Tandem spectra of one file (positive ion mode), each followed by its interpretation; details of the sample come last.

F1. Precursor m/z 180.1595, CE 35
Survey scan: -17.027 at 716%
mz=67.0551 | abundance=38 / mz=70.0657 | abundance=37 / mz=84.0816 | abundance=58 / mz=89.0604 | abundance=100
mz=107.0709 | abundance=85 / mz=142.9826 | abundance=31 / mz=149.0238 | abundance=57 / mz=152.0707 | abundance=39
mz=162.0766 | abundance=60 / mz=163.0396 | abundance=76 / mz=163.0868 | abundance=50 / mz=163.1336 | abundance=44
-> Tentative composition C8H22NO3+. RT = 14.0 min.
Peaks:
  67.0551: C5H7+
  70.0657: C4H8N+
  84.0816: C5H10N+
  89.0604: C4H9O2+
  107.0709: C4H11O3+
  163.1336: C8H19O3+

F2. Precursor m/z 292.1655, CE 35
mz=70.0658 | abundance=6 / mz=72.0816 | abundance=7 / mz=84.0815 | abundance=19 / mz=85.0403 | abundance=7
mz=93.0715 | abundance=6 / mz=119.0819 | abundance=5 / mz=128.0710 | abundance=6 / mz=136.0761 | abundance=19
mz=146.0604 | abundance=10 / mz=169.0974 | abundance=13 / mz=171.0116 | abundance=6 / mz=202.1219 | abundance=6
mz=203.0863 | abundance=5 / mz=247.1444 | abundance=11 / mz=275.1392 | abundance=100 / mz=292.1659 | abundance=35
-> Ion formula C15H22N3O3+; adduct and structure open. Class: Carboxylic acids and derivatives. This scan alone may not settle the call. RT = 14.0 min.
Peaks:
  70.0658: C4H8N+
  72.0816: C4H10N+
  84.0815: C5H10N+
  85.0403: C3H5N2O+
  119.0819: C4H11N2O2+
  128.0710: C6H10NO2+
  136.0761: C8H10NO+
  146.0604: C9H8NO+
  169.0974: C8H13N2O2+
  247.1444: C14H19N2O2+
  275.1392: C15H19N2O3+
  292.1659: C15H22N3O3+ precursor

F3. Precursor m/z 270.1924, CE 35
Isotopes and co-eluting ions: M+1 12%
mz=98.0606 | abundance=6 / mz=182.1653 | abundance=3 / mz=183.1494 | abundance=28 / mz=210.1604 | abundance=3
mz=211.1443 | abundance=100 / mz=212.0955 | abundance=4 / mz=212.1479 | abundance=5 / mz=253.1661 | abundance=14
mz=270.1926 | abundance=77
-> [M+H]+ of C12H23N5O2; a weak lead is cyclo(L-Leu-Arg), CC(C)CC1NC(=O)C(CCCNC(=N)N)NC1=O or something close to it. RT = 14.0 min.
Possible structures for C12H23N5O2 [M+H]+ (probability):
  cyclo(L-Leu-Arg), CC(C)CC1NC(=O)C(CCCNC(=N)N)NC1=O: 0.36
  CCC(C)C1NC(=O)C(CCCNC(=N)N)NC1=O (in silico): 0.08
  something else: 0.56
Peaks:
  98.0606: C5H8NO+
  183.1494: C10H19N2O+
  211.1443: C11H19N2O2+
  253.1661: C12H21N4O2+
  270.1926: C12H24N5O2+ precursor

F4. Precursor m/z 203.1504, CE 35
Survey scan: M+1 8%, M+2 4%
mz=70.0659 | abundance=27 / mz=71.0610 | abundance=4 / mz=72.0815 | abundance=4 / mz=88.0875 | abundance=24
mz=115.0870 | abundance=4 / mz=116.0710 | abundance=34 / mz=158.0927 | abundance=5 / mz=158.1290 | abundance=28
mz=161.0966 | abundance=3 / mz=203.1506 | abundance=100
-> [M+H]+ of C8H18N4O2; best candidate, uncertain: Symmetric dimethylarginine, CN=C(NC)NCCCC(N)C(=O)O. RT = 14.0 min.
Possible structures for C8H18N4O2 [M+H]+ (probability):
  Symmetric dimethylarginine, CN=C(NC)NCCCC(N)C(=O)O: 0.53
  N,N-dimethylarginine, [H]N=C(NCCCC(N)C(=O)O)N(C)C: 0.12
  something else: 0.35
Peaks:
  70.0659: C4H8N+
  71.0610: C3H7N2+
  72.0815: C4H10N+
  88.0875: C3H10N3+
  115.0870: C5H11N2O+
  116.0710: C5H10NO2+
  158.0927: C6H12N3O2+
  158.1290: C7H16N3O+
  203.1506: C8H19N4O2+ precursor

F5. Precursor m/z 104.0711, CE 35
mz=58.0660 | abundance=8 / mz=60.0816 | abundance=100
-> Likely formula C4H9NO2 ([M+H]+, ion C4H10NO2+). The spectrum may be mixed. RT = 14.0 min.
Peaks:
  58.0660: C3H8N+
  60.0816: C3H10N+

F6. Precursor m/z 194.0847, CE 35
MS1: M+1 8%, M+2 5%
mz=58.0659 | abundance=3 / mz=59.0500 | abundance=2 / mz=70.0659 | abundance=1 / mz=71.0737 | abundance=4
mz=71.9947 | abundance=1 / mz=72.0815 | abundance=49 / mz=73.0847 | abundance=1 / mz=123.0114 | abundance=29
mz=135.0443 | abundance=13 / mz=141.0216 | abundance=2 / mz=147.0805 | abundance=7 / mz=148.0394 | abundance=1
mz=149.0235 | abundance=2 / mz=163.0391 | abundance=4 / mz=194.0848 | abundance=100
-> [M+H-H2O]+ of C7H17NO4S; a weak lead is 3-[2-hydroxypropyl(methyl)amino]propane-1-sulfonic acid, CC(O)CN(C)CCCS(=O)(=O)O or something close to it. RT = 14.1 min.
Possible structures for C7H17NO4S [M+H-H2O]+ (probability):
  3-[2-hydroxypropyl(methyl)amino]propane-1-sulfonic acid, CC(O)CN(C)CCCS(=O)(=O)O: 0.27
  C[N+](C)(CCO)CCCS(=O)(=O)[O-]: 0.03
  something else: 0.70
Peaks:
  58.0659: C3H8N+
  59.0500: C3H7O+
  72.0815: C4H10N+
  123.0114: C3H7O3S+
  194.0848: C7H16NO3S+ precursor

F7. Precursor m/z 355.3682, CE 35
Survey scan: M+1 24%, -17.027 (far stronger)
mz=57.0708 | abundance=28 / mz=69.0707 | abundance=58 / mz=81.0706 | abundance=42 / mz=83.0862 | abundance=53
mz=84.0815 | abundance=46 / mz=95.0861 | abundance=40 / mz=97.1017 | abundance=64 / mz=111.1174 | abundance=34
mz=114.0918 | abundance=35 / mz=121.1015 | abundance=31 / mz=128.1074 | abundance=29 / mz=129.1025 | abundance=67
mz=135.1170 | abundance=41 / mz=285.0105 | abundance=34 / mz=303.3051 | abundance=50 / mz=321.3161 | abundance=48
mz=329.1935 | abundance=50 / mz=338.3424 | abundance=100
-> A weak lead: FA 22:1 amide, C22H43NO, [M+NH4]+. RT = 14.1 min.
Peaks:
  57.0708: C4H9+
  69.0707: C5H9+
  81.0706: C6H9+
  83.0862: C6H11+
  84.0815: C5H10N+
  95.0861: C7H11+
  97.1017: C7H13+
  111.1174: C8H15+
  114.0918: C6H12NO+
  121.1015: C9H13+
  128.1074: C7H14NO+
  129.1025: C6H13N2O+
  135.1170: C10H15+
  338.3424: C22H44NO+

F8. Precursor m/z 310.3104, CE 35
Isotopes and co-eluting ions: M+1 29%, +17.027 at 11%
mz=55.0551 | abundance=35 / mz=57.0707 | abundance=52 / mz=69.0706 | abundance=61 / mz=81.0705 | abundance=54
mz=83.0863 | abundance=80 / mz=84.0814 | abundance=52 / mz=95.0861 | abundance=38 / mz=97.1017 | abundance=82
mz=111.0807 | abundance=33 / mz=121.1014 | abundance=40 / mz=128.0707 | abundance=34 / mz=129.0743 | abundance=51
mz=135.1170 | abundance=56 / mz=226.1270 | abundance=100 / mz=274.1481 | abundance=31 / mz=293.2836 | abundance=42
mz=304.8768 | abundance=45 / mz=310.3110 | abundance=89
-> Ion formula C20H40NO+; adduct and structure open. RT = 14.1 min.
Peaks:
  55.0551: C4H7+
  57.0707: C4H9+
  69.0706: C5H9+
  81.0705: C6H9+
  83.0863: C6H11+
  84.0814: C5H10N+
  95.0861: C7H11+
  97.1017: C7H13+
  111.0807: C7H11O+
  121.1014: C9H13+
  135.1170: C10H15+
  310.3110: C20H40NO+ precursor

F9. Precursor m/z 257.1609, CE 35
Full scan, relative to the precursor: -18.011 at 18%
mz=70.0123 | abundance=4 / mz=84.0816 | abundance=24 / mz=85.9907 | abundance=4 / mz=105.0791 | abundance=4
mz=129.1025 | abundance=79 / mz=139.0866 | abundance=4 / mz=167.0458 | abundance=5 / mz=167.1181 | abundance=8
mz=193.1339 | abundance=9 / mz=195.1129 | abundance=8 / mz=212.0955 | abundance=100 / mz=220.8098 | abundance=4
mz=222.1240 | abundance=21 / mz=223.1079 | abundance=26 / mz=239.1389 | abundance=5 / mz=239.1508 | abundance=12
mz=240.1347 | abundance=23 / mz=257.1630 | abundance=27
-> Ion formula C11H21N4O3+; adduct and structure open. Class: Carboxylic acids and derivatives. RT = 14.1 min.
Possible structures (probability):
  NCCCCC1NC(=O)C(CCC(N)=O)NC1=O as [M+H]+ (in silico): 0.06
  NC(=O)CCC(N)C(=O)NC1CCCCNC1=O as [M+H]+ (in silico): 0.05
  Gln-Lys, NCCCCC(NC(=O)C(N)CCC(N)=O)C(=O)O as [M+H-H2O]+: 0.04
  something else: 0.85
Peaks:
  84.0816: C5H10N+
  129.1025: C6H13N2O+
  139.0866: C7H11N2O+
  167.1181: C9H15N2O+
  195.1129: C10H15N2O2+
  222.1240: C11H16N3O2+
  239.1508: C11H19N4O2+
  240.1347: C11H18N3O3+
  257.1630: C11H21N4O3+ precursor

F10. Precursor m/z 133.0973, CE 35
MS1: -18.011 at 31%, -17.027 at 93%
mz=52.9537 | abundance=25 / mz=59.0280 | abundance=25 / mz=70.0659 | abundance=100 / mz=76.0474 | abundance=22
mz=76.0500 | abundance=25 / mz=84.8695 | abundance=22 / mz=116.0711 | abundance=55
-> [M+H]+ of C5H12N2O2, probably Ornithine, NCCCC(N)C(=O)O. Class: Carboxylic acids and derivatives. This scan alone may not settle the call. RT = 14.1 min.
Possible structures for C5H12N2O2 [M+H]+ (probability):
  Ornithine, NCCCC(N)C(=O)O: 0.77
  something else: 0.23
Peaks:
  70.0659: C4H8N+
  116.0711: C5H10NO2+

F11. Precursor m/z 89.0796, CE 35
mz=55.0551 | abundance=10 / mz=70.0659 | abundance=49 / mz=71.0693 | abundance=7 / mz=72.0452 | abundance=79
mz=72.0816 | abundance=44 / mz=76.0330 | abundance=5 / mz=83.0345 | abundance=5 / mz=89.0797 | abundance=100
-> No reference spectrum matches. No confident formula. The spectrum may be mixed. RT = 14.1 min

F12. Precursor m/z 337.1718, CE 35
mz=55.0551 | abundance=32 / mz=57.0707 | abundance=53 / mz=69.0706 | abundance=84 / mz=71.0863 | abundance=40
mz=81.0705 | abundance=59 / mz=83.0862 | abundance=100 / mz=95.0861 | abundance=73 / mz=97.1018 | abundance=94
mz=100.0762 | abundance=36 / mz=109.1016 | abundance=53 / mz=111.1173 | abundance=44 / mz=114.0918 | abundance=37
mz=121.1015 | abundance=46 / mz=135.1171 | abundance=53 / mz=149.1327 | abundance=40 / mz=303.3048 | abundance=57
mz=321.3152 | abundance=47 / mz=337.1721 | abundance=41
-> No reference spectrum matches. Candidate ion formulas, none certain: C12H25N4O7+ (score 0.35, explains 81%). By mass alone: 149.1327 C11H17+, 135.1171 C10H15+, 121.1015 C9H13+, 114.0918 C6H12NO+, 111.1173 C8H15+, 109.1016 C8H13+, 100.0762 C5H10NO+, 97.1018 C7H13+, 95.0861 C7H11+, 83.0862 C6H11+, 81.0705 C6H9+, 71.0863 C5H11+, 69.0706 C5H9+. RT = 14.1 min

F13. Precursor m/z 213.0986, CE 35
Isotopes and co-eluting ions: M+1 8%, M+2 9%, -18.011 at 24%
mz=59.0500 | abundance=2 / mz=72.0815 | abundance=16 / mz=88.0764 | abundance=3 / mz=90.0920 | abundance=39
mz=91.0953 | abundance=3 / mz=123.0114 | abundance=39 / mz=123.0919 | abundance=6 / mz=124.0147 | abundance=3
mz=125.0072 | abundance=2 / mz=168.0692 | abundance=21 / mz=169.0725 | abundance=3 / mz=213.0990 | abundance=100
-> Ion formula C7H18NO4S+; adduct and structure open. Class: Organic sulfonic acids and derivatives. What was isolated is the M+1 isotope of that ion. RT = 14.1 min

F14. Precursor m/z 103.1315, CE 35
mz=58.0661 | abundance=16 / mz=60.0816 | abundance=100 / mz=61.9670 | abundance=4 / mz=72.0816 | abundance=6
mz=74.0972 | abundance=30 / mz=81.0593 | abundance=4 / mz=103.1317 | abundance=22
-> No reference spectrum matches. No confident formula. RT = 14.1 min

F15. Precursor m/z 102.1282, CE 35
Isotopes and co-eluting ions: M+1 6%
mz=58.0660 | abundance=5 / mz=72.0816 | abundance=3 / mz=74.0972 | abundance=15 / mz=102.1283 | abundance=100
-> [M+H]+ of C6H15N; best candidate, uncertain: Triethylamine, CCN(CC)CC. Class: Organonitrogen compounds. RT = 14.2 min.
Possible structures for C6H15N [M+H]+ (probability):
  Triethylamine, CCN(CC)CC: 0.55
  something else: 0.45
Peaks:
  58.0660: C3H8N+
  72.0816: C4H10N+
  74.0972: C4H12N+
  102.1283: C6H16N+ precursor

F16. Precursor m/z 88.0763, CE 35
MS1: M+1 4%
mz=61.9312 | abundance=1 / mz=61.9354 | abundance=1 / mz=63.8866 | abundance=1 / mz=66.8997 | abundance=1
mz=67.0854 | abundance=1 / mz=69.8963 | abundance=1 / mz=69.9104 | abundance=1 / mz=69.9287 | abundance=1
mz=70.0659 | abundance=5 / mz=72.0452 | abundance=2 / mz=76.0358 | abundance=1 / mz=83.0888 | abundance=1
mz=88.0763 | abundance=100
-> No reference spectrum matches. No confident formula. Losses from the precursor: H2O to 70.0659. By mass alone: 72.0452 C3H6NO+, 70.0659 C4H8N+. Often a marker: 70.0659 (proline immonium); isomers are possible. RT = 14.2 min

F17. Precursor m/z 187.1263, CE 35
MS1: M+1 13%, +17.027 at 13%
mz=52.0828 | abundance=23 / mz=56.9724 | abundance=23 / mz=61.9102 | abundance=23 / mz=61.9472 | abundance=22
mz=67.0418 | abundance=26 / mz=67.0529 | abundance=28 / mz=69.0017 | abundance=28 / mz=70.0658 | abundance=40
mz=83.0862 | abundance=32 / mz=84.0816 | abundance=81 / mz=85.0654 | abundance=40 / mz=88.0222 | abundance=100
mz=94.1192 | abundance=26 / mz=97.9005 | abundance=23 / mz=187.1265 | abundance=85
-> Tentative composition C9H19N2S+. This scan alone may not settle the call. RT = 14.2 min.
Peaks:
  70.0658: C4H8N+
  83.0862: C6H11+
  84.0816: C5H10N+
  88.0222: C3H6NS+
  187.1265: C9H19N2S+ precursor

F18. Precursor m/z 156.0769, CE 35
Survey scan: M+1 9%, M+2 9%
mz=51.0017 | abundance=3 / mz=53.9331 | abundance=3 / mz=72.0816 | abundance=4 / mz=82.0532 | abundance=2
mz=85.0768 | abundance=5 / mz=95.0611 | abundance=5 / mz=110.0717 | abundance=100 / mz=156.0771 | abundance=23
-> [M+H]+ of C6H9N3O2; best candidate, uncertain: histidine, NC(Cc1c[nH]cn1)C(=O)O. Class: Carboxylic acids and derivatives. RT = 14.2 min.
Possible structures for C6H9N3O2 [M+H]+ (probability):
  histidine, NC(Cc1c[nH]cn1)C(=O)O: 0.55
  something else: 0.45
Peaks:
  72.0816: C4H10N+
  85.0768: C4H9N2+
  95.0611: C5H7N2+
  110.0717: C5H8N3+
  156.0771: C6H10N3O2+ precursor

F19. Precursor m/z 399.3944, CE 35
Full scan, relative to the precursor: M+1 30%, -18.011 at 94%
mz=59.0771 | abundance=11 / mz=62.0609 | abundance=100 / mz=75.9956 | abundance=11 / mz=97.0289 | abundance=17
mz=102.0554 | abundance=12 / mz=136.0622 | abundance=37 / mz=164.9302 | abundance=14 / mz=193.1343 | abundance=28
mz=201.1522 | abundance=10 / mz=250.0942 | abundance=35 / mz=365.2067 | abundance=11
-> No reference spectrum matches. No confident formula. By mass alone: 136.0622 C5H6N5+, 102.0554 C4H8NO2+, 97.0289 C5H5O2+, 62.0609 C2H8NO+. Often a marker: 136.0622 (protonated adenine); isomers are possible. RT = 14.2 min

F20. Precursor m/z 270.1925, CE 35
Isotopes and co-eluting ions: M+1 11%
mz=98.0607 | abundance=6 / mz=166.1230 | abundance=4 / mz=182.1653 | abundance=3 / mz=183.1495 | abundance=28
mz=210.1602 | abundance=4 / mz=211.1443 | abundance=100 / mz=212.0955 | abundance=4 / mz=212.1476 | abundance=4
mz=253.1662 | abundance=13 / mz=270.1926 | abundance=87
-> [M+H]+ of C12H23N5O2; a weak lead is cyclo(L-Leu-Arg), CC(C)CC1NC(=O)C(CCCNC(=N)N)NC1=O or something close to it. Class: Carboxylic acids and derivatives. RT = 14.2 min.
Possible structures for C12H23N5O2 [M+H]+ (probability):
  cyclo(L-Leu-Arg), CC(C)CC1NC(=O)C(CCCNC(=N)N)NC1=O: 0.36
  CCC(C)C1NC(=O)C(CCCNC(=N)N)NC1=O (in silico): 0.08
  something else: 0.56
Peaks:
  98.0607: C5H8NO+
  166.1230: C10H16NO+
  183.1495: C10H19N2O+
  211.1443: C11H19N2O2+
  253.1662: C12H21N4O2+
  270.1926: C12H24N5O2+ precursor

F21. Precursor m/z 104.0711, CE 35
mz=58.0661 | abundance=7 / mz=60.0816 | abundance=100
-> Likely formula C4H9NO2 ([M+H]+, ion C4H10NO2+). The spectrum may be mixed. RT = 14.2 min.
Peaks:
  58.0661: C3H8N+
  60.0816: C3H10N+

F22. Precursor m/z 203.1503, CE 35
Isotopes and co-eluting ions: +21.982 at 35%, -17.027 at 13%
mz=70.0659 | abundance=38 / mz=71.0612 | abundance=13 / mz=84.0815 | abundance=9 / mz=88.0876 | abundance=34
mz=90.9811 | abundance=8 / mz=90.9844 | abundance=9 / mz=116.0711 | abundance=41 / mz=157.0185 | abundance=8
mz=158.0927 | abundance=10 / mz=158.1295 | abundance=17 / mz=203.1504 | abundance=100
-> [M+H]+ of C8H18N4O2; best candidate, uncertain: Symmetric dimethylarginine, CN=C(NC)NCCCC(N)C(=O)O. Class: Carboxylic acids and derivatives. RT = 14.2 min.
Possible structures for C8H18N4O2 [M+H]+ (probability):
  Symmetric dimethylarginine, CN=C(NC)NCCCC(N)C(=O)O: 0.51
  N,N-dimethylarginine, [H]N=C(NCCCC(N)C(=O)O)N(C)C: 0.12
  something else: 0.37
Peaks:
  70.0659: C4H8N+
  71.0612: C3H7N2+
  84.0815: C5H10N+
  88.0876: C3H10N3+
  116.0711: C5H10NO2+
  158.0927: C6H12N3O2+
  158.1295: C7H16N3O+
  203.1504: C8H19N4O2+ precursor

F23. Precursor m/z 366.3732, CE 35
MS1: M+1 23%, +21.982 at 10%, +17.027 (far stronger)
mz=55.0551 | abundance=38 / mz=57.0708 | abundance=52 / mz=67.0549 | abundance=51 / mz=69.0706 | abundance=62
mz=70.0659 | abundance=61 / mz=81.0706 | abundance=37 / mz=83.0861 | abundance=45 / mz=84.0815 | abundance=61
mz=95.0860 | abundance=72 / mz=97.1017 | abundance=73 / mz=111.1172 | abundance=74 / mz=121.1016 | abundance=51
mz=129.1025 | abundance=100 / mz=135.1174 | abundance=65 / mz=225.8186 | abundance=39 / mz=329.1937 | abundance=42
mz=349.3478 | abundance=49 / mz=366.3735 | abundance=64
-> Tentative composition C24H48NO+. RT = 14.2 min.
Peaks:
  55.0551: C4H7+
  57.0708: C4H9+
  67.0549: C5H7+
  69.0706: C5H9+
  70.0659: C4H8N+
  81.0706: C6H9+
  83.0861: C6H11+
  84.0815: C5H10N+
  95.0860: C7H11+
  97.1017: C7H13+
  111.1172: C8H15+
  121.1016: C9H13+
  135.1174: C10H15+
  349.3478: C24H45O+
  366.3735: C24H48NO+ precursor

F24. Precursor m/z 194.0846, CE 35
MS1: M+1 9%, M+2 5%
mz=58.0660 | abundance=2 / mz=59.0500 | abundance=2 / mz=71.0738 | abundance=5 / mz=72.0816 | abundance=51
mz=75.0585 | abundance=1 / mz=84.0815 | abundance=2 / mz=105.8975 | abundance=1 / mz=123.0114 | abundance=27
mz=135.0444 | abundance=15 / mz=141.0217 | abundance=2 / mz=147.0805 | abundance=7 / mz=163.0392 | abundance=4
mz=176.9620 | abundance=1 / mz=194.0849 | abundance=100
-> [M+H-H2O]+ of C7H17NO4S; a weak lead is 3-[2-hydroxypropyl(methyl)amino]propane-1-sulfonic acid, CC(O)CN(C)CCCS(=O)(=O)O or something close to it. RT = 14.2 min.
Possible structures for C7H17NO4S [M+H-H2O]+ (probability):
  3-[2-hydroxypropyl(methyl)amino]propane-1-sulfonic acid, CC(O)CN(C)CCCS(=O)(=O)O: 0.28
  C[N+](C)(CCO)CCCS(=O)(=O)[O-]: 0.03
  something else: 0.69
Peaks:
  58.0660: C3H8N+
  59.0500: C3H7O+
  72.0816: C4H10N+
  123.0114: C3H7O3S+
  194.0849: C7H16NO3S+ precursor

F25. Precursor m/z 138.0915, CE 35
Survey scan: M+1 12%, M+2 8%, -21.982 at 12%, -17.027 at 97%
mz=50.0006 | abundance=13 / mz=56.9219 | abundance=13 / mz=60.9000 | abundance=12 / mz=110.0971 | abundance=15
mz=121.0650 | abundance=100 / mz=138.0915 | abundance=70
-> Likely formula C8H11NO ([M+H]+, ion C8H12NO+). RT = 14.2 min.
Possible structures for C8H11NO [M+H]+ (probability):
  Tyramine, NCCc1ccc(O)cc1: 0.37
  2-(6-aminocyclohexa-2,4-dien-1-ylidene)ethanol, NC1C=CC=CC1=CCO: 0.04
  m-Tyramine, NCCc1cccc(O)c1: 0.04
  something else: 0.55
Peaks:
  110.0971: C7H12N+
  121.0650: C8H9O+
  138.0915: C8H12NO+ precursor

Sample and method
Source: Bacteroides thetaiotaomicron
Instrument: Thermo Q-Exactive HF
Study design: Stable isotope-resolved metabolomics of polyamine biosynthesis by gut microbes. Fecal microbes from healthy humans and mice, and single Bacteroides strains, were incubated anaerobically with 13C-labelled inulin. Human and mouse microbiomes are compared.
Sample: strain: ATCC 29148; treatment: 13C-labelled inulin tracer; time: 24 h; method: HILIC-HRMS; material: microbial cells
Data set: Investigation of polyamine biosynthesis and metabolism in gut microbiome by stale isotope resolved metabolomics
